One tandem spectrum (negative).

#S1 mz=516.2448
pic 59.0137 / 8 [C2H3O2-]
pic 128.1079 / 6 [C7H14NO-]
pic 130.0872 / 100 [C6H12NO2-]
pic 154.0872 / 13 [C8H12NO2-]
pic 181.0870 / 5 [C10H13O3-]
pic 246.1859 / 8
pic 290.1758 / 12
pic 334.1654 / 30
pic 352.1759 / 10
pic 516.2441 / 77 [C24H38NO11- (precursor)]
Assignment: Tentative composition C24H38NO11-. Energy setting: 27.5.

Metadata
Organism listed for the study: Osmanthus fragrans
Acquired on: Q Exactive
Data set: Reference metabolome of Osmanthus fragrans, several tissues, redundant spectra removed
